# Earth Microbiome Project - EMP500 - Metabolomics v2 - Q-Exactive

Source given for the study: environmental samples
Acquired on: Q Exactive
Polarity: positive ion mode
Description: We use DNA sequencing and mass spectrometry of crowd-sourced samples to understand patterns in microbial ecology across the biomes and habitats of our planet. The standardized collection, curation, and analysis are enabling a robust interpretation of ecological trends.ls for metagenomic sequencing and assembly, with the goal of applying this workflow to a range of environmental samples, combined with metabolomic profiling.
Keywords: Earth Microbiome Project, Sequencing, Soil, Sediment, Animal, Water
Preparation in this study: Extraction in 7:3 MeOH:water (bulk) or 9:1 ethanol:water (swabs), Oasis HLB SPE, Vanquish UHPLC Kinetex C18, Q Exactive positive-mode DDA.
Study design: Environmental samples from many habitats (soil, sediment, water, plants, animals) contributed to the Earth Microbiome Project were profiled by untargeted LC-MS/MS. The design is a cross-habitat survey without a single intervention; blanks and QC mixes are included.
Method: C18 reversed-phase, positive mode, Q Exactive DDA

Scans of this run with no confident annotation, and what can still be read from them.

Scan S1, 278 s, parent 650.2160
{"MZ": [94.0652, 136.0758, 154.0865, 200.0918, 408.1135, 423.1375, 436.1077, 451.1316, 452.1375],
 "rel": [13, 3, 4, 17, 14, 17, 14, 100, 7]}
Fragments with one fitting formula: 94.0652 C6H8N+.

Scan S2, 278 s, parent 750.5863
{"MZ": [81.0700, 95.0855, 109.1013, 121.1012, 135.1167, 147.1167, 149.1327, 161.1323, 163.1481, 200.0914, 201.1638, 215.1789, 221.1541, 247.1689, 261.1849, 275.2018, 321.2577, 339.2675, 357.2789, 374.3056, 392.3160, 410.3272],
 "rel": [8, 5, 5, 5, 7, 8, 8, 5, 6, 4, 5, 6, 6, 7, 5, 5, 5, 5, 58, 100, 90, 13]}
Ranked ion formulas (unconfirmed): C44H80NO8+ 0.24. Fragments with one fitting formula: 163.1481 C12H19+, 161.1323 C12H17+, 149.1327 C11H17+, 147.1167 C11H15+, 135.1167 C10H15+, 121.1012 C9H13+, 95.0855 C7H11+, 81.0700 C6H9+.

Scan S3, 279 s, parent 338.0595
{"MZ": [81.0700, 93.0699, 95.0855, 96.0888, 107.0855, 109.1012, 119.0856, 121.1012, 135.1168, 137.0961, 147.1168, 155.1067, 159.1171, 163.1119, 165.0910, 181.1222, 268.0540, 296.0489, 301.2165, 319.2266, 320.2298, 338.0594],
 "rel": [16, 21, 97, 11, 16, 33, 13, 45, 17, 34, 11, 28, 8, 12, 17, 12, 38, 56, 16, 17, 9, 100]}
Losses from the precursor: C2H2O to 296.0489. Fragments with one fitting formula: 137.0961 C9H13O+, 135.1168 C10H15+, 121.1012 C9H13+, 119.0856 C9H11+, 109.1012 C8H13+, 107.0855 C8H11+, 95.0855 C7H11+, 93.0699 C7H9+, 81.0700 C6H9+.

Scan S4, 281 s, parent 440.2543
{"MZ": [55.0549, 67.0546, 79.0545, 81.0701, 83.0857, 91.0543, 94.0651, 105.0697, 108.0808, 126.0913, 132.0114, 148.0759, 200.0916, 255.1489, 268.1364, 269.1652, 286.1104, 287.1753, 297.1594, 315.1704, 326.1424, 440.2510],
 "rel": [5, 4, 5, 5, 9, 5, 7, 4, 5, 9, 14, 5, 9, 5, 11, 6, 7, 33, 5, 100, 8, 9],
 "annotation": ["C4H7+", "C5H7+", "C6H7+", "C6H9+", "C6H11+", "C7H7+", "C6H8N+", "C8H9+", "C7H10N+", "C7H12NO+", "", "C9H10NO+", "C9H14NO4+", "C16H19N2O+", "", "C17H21N2O+", "", "C17H23N2O2+", "C18H21N2O2+", "C18H23N2O3+", "", "precursor"]}
Best ion formula, uncertain: C25H34N3O4+. Estimated probability 0.57.

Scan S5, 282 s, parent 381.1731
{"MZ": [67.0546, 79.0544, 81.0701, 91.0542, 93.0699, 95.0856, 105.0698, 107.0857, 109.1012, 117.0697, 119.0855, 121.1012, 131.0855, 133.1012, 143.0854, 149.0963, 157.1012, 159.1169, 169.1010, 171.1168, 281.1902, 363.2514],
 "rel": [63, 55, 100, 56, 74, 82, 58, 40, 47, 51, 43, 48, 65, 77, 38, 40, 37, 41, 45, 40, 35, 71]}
Ranked ion formulas (unconfirmed): C20H29O5S+ 0.79; C23H26ClN2O+ 0.12. If C20H29O5S+: assigned ions: 281.1902 C20H25O+, 171.1168 C13H15+, 169.1010 C13H13+, 159.1169 C12H15+, 157.1012 C12H13+, 149.0963 C10H13O+, 143.0854 C11H11+, 133.1012 C10H13+, 131.0855 C10H11+, 121.1012 C9H13+, 119.0855 C9H11+, 117.0697 C9H9+, 109.1012 C8H13+, 107.0857 C8H11+, 105.0698 C8H9+, 95.0856 C7H11+, 93.0699 C7H9+, 91.0542 C7H7+, 81.0701 C6H9+, 79.0544 C6H7+, 67.0546 C5H7+.

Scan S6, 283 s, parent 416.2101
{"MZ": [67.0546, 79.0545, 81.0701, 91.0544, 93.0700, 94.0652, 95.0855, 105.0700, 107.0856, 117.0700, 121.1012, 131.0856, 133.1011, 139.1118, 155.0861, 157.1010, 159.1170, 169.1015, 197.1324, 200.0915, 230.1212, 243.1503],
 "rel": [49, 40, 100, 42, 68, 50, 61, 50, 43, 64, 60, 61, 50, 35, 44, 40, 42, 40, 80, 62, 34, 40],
 "annotation": ["C5H7+", "C6H7+", "C6H9+", "C7H7+", "C7H9+", "", "C7H11+", "C8H9+", "C8H11+", "C9H9+", "C9H13+", "C10H11+", "C10H13+", "C9H15O+", "C12H11+", "C12H13+", "C12H15+", "C13H13+", "C15H17+", "C9H14NO4+", "C11H20NO2S+", ""]}
Best ion formula, uncertain: C20H34NO6S+. Another ion of the same compound would help confirm this. Estimated probability 0.83.

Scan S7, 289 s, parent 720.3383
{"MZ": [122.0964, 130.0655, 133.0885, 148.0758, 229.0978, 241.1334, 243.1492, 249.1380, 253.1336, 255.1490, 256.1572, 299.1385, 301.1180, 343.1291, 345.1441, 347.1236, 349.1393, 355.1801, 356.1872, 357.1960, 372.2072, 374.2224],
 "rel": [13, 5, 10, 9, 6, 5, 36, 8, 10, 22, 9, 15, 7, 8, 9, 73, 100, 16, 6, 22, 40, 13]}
Fragments with one fitting formula: 130.0655 C9H8N+, 122.0964 C8H12N+.

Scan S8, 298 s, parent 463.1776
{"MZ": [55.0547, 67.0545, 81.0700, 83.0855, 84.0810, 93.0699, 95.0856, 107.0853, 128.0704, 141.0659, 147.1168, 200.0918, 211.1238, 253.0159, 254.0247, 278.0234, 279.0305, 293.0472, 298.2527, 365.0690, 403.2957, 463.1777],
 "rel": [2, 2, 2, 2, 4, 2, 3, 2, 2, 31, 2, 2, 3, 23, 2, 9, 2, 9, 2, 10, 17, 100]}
Fragments with one fitting formula: 147.1168 C11H15+, 141.0659 C6H9N2O2+, 128.0704 C6H10NO2+, 107.0853 C8H11+, 95.0856 C7H11+, 93.0699 C7H9+, 84.0810 C5H10N+, 83.0855 C6H11+, 81.0700 C6H9+, 67.0545 C5H7+, 55.0547 C4H7+.

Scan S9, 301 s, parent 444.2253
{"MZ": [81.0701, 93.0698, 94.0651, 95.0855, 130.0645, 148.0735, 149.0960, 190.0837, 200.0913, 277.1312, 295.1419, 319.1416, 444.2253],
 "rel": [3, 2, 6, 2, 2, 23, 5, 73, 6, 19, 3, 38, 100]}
Fragments with one fitting formula: 149.0960 C10H13O+, 94.0651 C6H8N+.

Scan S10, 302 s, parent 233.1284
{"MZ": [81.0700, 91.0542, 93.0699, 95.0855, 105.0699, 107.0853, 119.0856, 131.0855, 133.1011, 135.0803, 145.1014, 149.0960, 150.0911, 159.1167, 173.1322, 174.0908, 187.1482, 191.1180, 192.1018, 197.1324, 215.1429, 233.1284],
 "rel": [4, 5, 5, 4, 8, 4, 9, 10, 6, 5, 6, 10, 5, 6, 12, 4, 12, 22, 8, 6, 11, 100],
 "annotation": ["C6H9+", "C7H7+", "C7H9+", "C7H11+", "C8H9+", "C8H11+", "C9H11+", "C10H11+", "C10H13+", "C9H11O+ (loss of C4H6N2O)", "C11H13+ (loss of C2H4N2O2)", "C10H13O+ (loss of C3H4N2O)", "C9H12NO+ (loss of C4H5NO)", "C12H15+ (loss of CH2N2O2)", "", "C11H12NO+ (loss of C2H5NO)", "", "C11H15N2O+ (loss of C2H2O)", "C11H14NO2+ (loss of C2H3N)", "", "", "precursor"]}
Best ion formula, uncertain: C13H17N2O2+. Estimated probability 0.76.

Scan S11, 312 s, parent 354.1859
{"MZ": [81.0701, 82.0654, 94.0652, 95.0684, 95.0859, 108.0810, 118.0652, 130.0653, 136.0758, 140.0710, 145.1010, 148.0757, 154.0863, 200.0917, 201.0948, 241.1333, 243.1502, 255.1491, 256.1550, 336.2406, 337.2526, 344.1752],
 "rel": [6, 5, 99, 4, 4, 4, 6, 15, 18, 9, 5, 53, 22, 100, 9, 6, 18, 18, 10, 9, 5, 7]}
Fragments with one fitting formula: 154.0863 C8H12NO2+, 145.1010 C11H13+, 140.0710 C7H10NO2+, 136.0758 C8H10NO+, 130.0653 C9H8N+, 118.0652 C8H8N+, 94.0652 C6H8N+, 82.0654 C5H8N+, 81.0701 C6H9+.

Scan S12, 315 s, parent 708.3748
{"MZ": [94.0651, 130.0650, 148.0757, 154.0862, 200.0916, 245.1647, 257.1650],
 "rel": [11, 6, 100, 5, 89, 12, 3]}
Fragments with one fitting formula: 154.0862 C8H12NO2+, 130.0650 C9H8N+, 94.0651 C6H8N+.

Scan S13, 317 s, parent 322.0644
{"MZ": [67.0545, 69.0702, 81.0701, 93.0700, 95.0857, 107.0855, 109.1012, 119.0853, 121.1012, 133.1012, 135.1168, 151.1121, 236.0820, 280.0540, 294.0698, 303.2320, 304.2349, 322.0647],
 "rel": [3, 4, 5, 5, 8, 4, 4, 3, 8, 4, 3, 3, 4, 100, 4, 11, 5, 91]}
Losses from the precursor: C2H2O to 280.0540. Fragments with one fitting formula: 121.1012 C9H13+, 95.0857 C7H11+.

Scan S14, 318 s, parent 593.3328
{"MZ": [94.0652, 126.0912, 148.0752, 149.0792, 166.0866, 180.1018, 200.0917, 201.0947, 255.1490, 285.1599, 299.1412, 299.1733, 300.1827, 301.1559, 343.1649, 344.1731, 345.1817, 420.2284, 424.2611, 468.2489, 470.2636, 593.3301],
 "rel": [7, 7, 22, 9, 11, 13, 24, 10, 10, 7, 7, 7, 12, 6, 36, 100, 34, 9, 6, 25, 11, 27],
 "annotation": ["C6H8N+", "C7H12NO+", "C9H10NO+", "", "C9H12NO2+", "C10H14NO2+", "C9H14NO4+", "", "C16H19N2O+", "C17H21N2O2+", "", "", "C18H24N2O2+•", "", "C19H23N2O4+", "C19H24N2O4+•", "C19H25N2O4+", "C25H30N3O3+", "", "C26H34N3O5+", "C26H36N3O5+", "precursor"]}
Ion C33H45N4O6+, likely [M+H]+ of C33H44N4O6; structure open. Class: Tetrapyrroles and derivatives. Estimated probability 0.88.
Candidates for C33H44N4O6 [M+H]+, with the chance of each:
Urobilinogen, CCC1=C(C)C(Cc2[nH]c(Cc3[nH]c(CC4NC(=O)C(C)=C4CC)c(C)c3CCC(=O)O)c(CCC(=O)O)c2C)NC1=O 0.46
none of these 0.54

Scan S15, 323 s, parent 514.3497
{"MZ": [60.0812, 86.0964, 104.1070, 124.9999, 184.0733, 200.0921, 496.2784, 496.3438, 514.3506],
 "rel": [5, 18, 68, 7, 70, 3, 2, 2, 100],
 "annotation": ["C3H10N+", "C5H12N+", "C5H14NO+", "C2H6O4P+", "C5H15NO4P+", "C9H14NO4+", "", "", "precursor"]}
Best ion formula, uncertain: C24H53NO8P+. Another ion of the same compound would help confirm this. Estimated probability 0.71.

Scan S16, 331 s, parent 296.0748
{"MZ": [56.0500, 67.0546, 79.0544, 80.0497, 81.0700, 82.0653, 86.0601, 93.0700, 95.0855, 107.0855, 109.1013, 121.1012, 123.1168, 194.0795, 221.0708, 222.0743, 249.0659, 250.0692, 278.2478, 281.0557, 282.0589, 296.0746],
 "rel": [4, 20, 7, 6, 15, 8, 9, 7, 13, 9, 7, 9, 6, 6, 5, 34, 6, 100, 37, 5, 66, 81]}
The ion is C16H11N2O4+. What was isolated is the M+1 isotope of that ion.

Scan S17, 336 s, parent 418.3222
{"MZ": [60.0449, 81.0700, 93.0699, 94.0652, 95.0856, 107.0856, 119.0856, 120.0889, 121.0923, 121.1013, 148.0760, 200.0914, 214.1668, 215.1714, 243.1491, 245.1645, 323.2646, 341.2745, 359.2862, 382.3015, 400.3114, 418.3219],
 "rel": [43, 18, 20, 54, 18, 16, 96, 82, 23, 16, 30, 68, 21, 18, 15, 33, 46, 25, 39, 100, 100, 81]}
Losses from the precursor: H2O to 400.3114, 2 H2O to 382.3015. Fragments with one fitting formula: 121.1013 C9H13+, 119.0856 C9H11+, 107.0856 C8H11+, 95.0856 C7H11+, 94.0652 C6H8N+, 93.0699 C7H9+, 81.0700 C6H9+, 60.0449 C2H6NO+.

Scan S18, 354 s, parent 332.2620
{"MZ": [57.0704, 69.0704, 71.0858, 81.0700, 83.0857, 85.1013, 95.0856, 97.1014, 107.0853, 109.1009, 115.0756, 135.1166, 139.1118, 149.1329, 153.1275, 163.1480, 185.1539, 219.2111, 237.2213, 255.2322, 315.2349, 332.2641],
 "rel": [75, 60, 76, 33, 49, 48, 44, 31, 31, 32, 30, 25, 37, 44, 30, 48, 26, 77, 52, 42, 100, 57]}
Ranked ion formulas (unconfirmed): C18H38NO2S+ 0.55. Top candidate: [M+H]+ of C18H37NO2S. If C18H38NO2S+: fragment formulas: 315.2349 C18H35O2S+, 255.2322 C16H31O2+, 237.2213 C16H29O+, 219.2111 C16H27+, 185.1539 C11H21O2+, 163.1480 C12H19+, 153.1275 C10H17O+, 149.1329 C11H17+, 139.1118 C9H15O+, 135.1166 C10H15+, 115.0756 C6H11O2+, 109.1009 C8H13+, 107.0853 C8H11+, 97.1014 C7H13+, 95.0856 C7H11+, 85.1013 C6H13+, 83.0857 C6H11+, 81.0700 C6H9+, 71.0858 C5H11+, 69.0704 C5H9+, 57.0704 C4H9+. Losses from the precursor: NH3 to 315.2349.

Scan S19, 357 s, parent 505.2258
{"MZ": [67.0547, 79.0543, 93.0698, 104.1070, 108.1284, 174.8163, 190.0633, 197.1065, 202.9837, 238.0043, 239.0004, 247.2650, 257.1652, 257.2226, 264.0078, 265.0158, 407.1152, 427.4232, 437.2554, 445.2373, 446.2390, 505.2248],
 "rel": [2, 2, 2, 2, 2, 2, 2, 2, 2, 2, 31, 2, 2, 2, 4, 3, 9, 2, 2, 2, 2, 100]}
Fragments with one fitting formula: 104.1070 C5H14NO+, 93.0698 C7H9+, 79.0543 C6H7+, 67.0547 C5H7+.

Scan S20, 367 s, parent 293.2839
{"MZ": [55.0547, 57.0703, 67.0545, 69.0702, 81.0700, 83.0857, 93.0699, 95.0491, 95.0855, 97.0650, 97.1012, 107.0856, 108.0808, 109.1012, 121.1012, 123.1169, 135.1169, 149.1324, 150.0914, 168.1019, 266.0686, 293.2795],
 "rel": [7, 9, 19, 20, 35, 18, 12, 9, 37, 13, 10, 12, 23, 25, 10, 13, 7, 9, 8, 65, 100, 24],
 "annotation": ["C4H7+", "C4H9+", "C5H7+", "C5H9+", "C6H9+", "C6H11+", "C7H9+", "C6H7O+", "C7H11+", "C6H9O+", "C7H13+", "C8H11+", "", "C8H13+", "C9H13+", "C9H15+", "C10H15+", "C11H17+", "", "", "", ""]}
Best ion formula, uncertain: C20H37O+. Estimated probability 0.84.

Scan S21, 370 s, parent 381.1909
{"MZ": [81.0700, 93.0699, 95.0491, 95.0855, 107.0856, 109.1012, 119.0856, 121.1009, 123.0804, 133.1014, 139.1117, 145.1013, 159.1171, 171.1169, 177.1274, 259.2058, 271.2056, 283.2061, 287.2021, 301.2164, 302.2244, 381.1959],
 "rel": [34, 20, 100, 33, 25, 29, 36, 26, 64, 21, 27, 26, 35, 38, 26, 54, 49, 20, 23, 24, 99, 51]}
Fragments with one fitting formula: 171.1169 C13H15+, 159.1171 C12H15+, 145.1013 C11H13+, 139.1117 C9H15O+, 133.1014 C10H13+, 123.0804 C8H11O+, 121.1009 C9H13+, 119.0856 C9H11+, 109.1012 C8H13+, 107.0856 C8H11+, 95.0855 C7H11+, 95.0491 C6H7O+, 93.0699 C7H9+, 81.0700 C6H9+.

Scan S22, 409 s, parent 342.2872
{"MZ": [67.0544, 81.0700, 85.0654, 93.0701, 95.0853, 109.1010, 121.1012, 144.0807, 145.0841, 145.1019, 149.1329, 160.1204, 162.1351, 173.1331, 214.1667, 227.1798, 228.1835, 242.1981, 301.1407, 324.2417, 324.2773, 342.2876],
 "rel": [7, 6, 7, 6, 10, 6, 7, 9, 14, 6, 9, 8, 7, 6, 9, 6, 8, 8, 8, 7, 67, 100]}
The ion is C24H37O+. What was isolated is the M+1 isotope of that ion.

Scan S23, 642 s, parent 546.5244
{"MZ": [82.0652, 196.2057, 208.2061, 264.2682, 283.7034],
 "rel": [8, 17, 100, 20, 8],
 "annotation": ["C5H8N+", "C13H26N+", "C14H26N+", "C18H34N+", ""]}
Likely the lipid Cer 36:2;O2 (C36H69NO3, [M+H-H2O]+). Estimated probability 0.81.

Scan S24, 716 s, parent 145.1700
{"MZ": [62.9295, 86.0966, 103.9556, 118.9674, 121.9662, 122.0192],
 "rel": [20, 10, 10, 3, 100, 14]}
Best ion formula, uncertain: C8H21N2+. This spectrum alone may not be enough to confirm it. Much of the strong signal is not assigned to this ion.
